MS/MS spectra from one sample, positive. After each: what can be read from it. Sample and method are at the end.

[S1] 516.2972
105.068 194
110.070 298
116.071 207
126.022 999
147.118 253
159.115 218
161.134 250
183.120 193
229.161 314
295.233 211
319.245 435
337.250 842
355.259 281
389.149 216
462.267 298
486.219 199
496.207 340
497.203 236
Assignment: Ion formula C26H46NO7S+; adduct and structure open. Eluted at 249 s.

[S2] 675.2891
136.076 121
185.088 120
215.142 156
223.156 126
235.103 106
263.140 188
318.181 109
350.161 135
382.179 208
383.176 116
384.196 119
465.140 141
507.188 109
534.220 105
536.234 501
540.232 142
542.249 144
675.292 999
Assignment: Fragments with one fitting formula: 136.076 C8H10NO+. Often a marker: 136.076 (tyrosine immonium); isomers are possible. Eluted at 249 s.

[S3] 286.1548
84.079 93
91.055 77 C7H7+
95.088 72
103.055 71
130.065 999 C9H8N+
131.070 114
132.080 130 C9H10N+
159.093 70
167.980 71
171.011 74
184.081 70
191.108 92
225.070 88
234.107 83
239.084 114
242.079 71
243.084 88
272.119 95
Assignment: C16H20N3O2+; most likely C16H19N3O2 as [M+H]+. No structure assigned. Estimated probability 0.80. Eluted at 212 s.

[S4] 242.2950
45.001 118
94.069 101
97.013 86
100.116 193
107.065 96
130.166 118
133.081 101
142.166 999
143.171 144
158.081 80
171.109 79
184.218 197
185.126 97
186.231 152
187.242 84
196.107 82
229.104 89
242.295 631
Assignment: Precursor loses C4H8 to 186.231. Eluted at 670 s.

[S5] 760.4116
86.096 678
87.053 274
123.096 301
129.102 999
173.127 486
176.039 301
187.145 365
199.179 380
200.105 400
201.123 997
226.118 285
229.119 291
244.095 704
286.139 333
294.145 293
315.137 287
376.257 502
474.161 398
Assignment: Fragments with one fitting formula: 86.096 C5H12N+. Often a marker: 86.096 (leucine or isoleucine immonium); isomers are possible. Eluted at 359 s.

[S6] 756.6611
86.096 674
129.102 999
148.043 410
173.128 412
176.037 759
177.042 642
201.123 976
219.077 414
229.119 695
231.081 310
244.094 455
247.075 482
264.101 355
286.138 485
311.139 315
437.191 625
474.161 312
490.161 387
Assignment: Fragments with one fitting formula: 86.096 C5H12N+. Often a marker: 86.096 (leucine or isoleucine immonium); isomers are possible. Eluted at 351 s.

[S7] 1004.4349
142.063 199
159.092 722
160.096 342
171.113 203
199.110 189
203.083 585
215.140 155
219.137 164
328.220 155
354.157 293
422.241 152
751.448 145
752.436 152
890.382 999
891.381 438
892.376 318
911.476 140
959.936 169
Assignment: Fragments with one fitting formula: 159.092 C10H11N2+. Often a marker: 159.092 (tryptophan immonium); isomers are possible. Eluted at 238 s.

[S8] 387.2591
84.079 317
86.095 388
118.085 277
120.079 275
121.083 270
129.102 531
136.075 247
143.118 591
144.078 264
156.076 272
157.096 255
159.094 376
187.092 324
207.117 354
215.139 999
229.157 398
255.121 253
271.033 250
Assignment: Fragments with one fitting formula: 156.076 C6H10N3O2+, 86.095 C5H12N+. Often a marker: 86.095 (leucine or isoleucine immonium); isomers are possible. Eluted at 177 s.

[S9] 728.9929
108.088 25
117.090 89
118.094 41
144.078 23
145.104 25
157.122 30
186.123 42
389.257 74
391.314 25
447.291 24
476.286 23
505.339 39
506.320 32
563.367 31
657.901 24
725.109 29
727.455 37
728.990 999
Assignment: Fragments with one fitting formula: 157.122 C9H17O2+. Eluted at 545 s.

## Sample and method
Organism or sample type: Mus musculus
Instrument: maXis
Study design: Fecal metabolomics of young male mice given human milk oligosaccharides or related oligosaccharides (2FL, 3SL, 6SL, GOS, pooled HMO) in drinking water. Feces were sampled before, during and after treatment to follow the metabolic effect over time.
Run details: method: C18 reverse phase, positive ESI LC-MS/MS; treatment stage: Treatment; time: day of treatment: d3; material: feces; treatment: HMO in drinking water
